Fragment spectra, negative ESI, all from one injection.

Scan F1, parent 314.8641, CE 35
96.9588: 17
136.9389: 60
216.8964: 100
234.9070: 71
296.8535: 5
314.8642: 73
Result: Likely inorganic or metal-containing ion. Estimated probability 0.80. Retention time: 14.5 min.

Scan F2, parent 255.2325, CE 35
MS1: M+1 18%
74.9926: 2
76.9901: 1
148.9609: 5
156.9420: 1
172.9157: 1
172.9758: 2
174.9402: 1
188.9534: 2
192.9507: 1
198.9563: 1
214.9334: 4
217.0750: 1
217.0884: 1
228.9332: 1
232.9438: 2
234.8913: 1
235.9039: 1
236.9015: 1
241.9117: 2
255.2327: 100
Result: Tentative composition C16H31O2-. Retention time: 14.2 min.

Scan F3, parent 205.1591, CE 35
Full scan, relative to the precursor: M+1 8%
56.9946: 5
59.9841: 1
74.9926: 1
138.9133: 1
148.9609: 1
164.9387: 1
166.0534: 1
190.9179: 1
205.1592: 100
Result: Tentative composition C14H21O-. This scan alone may not settle the call. Retention time: 14.2 min.

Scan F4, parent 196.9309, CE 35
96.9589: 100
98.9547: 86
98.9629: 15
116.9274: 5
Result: Likely inorganic or metal-containing ion. Estimated probability 0.80. The spectrum may be mixed. Retention time: 14.5 min.

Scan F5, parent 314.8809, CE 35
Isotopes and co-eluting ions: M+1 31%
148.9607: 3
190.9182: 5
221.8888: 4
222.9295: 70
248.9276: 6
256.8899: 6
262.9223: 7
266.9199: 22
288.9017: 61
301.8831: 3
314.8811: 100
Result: Likely inorganic or metal-containing ion. This scan alone may not settle the call. Estimated probability 0.78. Retention time: 14.4 min.

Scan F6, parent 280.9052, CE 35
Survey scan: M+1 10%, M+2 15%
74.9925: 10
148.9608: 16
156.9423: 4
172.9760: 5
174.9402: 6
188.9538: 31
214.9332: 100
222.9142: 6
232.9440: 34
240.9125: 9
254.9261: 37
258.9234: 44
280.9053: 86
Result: Likely inorganic or metal-containing ion. Estimated probability 0.80. Retention time: 14.3 min.

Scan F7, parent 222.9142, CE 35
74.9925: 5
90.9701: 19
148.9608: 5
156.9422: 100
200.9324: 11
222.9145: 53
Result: Likely inorganic or metal-containing ion. Estimated probability 0.80. Retention time: 14.2 min.

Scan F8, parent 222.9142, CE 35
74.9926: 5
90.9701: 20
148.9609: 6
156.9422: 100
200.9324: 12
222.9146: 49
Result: Likely inorganic or metal-containing ion. Estimated probability 0.80. Retention time: 14.4 min.

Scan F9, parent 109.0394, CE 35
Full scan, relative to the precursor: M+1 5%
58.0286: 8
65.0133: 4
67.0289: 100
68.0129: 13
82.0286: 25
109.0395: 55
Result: Mass differences fit HCN to 82.0286, C2H2O to 67.0289. Retention time: 14.3 min.

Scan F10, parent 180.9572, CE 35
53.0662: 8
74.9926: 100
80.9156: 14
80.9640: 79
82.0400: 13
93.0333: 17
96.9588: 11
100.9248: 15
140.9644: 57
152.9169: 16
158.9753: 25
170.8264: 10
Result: Likely inorganic or metal-containing ion. Estimated probability 0.65. Retention time: 14.5 min.

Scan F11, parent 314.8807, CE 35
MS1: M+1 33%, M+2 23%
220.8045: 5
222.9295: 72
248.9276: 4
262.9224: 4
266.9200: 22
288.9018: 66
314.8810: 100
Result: Likely inorganic or metal-containing ion. This scan alone may not settle the call. Estimated probability 0.78. Retention time: 14.2 min.

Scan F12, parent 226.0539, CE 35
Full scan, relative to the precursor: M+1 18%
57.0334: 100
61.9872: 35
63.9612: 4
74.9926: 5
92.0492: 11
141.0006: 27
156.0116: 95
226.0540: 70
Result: Tentative composition C10H12NO3S-. This spectrum alone may not be enough to confirm it. Retention time: 14.3 min.

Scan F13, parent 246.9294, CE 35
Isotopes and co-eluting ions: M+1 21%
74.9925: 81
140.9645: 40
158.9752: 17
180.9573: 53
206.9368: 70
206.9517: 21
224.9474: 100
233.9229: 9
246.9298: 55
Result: Likely inorganic or metal-containing ion. Estimated probability 0.80. Retention time: 14.2 min.

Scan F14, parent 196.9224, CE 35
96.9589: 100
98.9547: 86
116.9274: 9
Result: Likely inorganic or metal-containing ion. Estimated probability 0.80. Retention time: 14.5 min.

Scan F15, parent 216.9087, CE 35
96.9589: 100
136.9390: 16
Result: Likely inorganic or metal-containing ion. This scan alone may not settle the call. Estimated probability 0.78. Retention time: 14.5 min.

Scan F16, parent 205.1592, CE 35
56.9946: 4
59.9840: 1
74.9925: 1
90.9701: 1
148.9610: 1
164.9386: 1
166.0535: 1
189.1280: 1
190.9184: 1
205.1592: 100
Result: Tentative composition C14H21O-. This scan alone may not settle the call. Retention time: 14.4 min.

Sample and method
Mass spectrometer: Q Exactive
Method: HILIC negative mode DDA
Run type: blank
Dataset: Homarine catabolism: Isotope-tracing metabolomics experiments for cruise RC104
